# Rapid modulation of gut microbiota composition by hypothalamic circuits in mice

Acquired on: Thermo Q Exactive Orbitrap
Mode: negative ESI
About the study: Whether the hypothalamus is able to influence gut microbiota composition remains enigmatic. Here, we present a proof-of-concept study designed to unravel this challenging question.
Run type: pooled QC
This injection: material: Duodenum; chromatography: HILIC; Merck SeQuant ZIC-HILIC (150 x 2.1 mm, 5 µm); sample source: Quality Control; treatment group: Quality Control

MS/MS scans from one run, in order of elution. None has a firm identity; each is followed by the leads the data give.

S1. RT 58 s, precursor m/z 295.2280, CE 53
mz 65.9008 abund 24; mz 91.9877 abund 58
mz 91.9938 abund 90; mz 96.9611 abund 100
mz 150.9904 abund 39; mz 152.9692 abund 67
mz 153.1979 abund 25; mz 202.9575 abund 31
Ion formula probably C18H31O3-. A better scan would help confirm this. Some main peaks are unassigned, so the spectrum may be mixed.

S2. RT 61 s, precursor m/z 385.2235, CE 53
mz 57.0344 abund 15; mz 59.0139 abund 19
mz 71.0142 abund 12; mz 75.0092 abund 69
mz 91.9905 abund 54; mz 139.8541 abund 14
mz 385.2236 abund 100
Candidate ion formulas, none certain: C20H33O7- 0.85. The first would be C20H34O7 as [M-H]-. Under C20H33O7-: assigned ions: 75.0092 C2H3O3-, 71.0142 C3H3O2-, 59.0139 C2H3O2-, 57.0344 C3H5O-.

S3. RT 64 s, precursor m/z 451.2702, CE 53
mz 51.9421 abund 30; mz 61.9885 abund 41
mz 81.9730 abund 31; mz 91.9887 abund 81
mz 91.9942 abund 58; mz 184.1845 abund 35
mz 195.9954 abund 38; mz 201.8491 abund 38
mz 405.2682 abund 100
Ion formula probably C25H39O7-. Some main peaks are unassigned, so the spectrum may be mixed.

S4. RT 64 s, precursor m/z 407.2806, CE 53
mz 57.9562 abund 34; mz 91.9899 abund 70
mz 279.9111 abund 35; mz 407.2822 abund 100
Ion formula probably C24H39O5-. (p = 0.51).
Ranked candidates for C24H40O5 [M-H]-: cholic acid, CC(CCC(=O)O)C1CCC2C3C(O)CC4CC(O)CCC4(C)C3CC(O)C12C (0.27); none of these (0.73)

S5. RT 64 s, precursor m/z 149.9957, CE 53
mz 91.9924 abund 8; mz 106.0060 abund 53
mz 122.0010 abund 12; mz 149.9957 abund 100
Ion formula probably C3H5NO4P-. (p = 0.61).
Annotated peaks: 149.9957 = precursor; 122.0010 = C2H5NO3P- loss of CO

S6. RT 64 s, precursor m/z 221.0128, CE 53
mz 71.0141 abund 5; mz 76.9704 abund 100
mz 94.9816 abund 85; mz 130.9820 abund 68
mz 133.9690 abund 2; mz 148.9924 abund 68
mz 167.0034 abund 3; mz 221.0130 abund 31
Reads as inorganic or metal-containing ion. (p = 0.80)

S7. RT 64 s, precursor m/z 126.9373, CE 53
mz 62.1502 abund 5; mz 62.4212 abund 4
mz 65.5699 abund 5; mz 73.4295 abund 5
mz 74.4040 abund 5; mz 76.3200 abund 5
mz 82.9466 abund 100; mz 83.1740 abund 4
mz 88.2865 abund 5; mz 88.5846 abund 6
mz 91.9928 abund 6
Reads as inorganic or metal-containing ion. A better scan would help confirm this. (p = 0.78)

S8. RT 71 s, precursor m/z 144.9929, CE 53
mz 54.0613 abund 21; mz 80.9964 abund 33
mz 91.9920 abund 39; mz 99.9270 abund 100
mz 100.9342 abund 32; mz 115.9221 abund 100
Reads as inorganic or metal-containing ion. (p = 0.80) The spectrum may be mixed.

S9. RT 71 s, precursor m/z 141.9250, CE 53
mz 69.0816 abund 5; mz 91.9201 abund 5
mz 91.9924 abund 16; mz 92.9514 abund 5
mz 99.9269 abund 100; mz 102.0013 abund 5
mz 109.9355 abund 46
Reads as inorganic or metal-containing ion. A better scan would help confirm this. (p = 0.78)

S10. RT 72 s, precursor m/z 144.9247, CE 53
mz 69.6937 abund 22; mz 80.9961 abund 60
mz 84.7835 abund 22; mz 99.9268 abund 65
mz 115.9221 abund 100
Reads as inorganic or metal-containing ion. (p = 0.80) The spectrum may be mixed.

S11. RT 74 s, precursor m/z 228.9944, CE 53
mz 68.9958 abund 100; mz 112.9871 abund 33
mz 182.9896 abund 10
The ion is C4H3F6O4-. (p = 0.99).
Annotated peaks: 182.9896 = C3HF6O2- loss of CH2O2; 68.9958 = CF3- loss of C3H3F3O4

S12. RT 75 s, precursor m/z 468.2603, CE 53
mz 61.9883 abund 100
Ion formula probably C24H38NO8-. A better scan would help confirm this. (p = 0.86)

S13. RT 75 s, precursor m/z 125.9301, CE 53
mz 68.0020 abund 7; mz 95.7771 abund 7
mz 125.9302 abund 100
Reads as inorganic or metal-containing ion. A better scan would help confirm this. (p = 0.78)

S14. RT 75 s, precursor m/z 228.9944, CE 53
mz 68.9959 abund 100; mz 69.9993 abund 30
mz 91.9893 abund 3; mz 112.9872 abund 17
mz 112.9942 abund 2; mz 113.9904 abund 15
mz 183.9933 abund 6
The ion is C4H3F6O4-. A better scan would help confirm this. (p = 0.97).
Annotated peaks: 68.9959 = CF3- loss of C3H3F3O4

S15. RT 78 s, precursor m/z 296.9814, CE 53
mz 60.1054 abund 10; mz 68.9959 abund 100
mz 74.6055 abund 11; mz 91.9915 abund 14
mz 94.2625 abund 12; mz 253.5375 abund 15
The ion is C5H4F6NaO6-. Another ion of the same compound would help confirm this. (p = 0.97)

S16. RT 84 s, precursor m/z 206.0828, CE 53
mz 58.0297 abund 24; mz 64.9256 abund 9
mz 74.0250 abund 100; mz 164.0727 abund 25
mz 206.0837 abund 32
Likely N-acetylphenylalanine, CC(=O)NC(Cc1ccccc1)C(=O)O (C11H13NO3, [M-H]-). A better scan would help confirm this. (p = 0.89).
Annotated peaks: 206.0837 = precursor; 164.0727 = C9H10NO2- loss of C2H2O; 74.0250 = C2H4NO2- glycinate; 58.0297 = C2H4NO- loss of C9H8O2
Ranked candidates for C11H13NO3 [M-H]-: N-acetylphenylalanine, CC(=O)NC(Cc1ccccc1)C(=O)O (0.89); none of these (0.11)
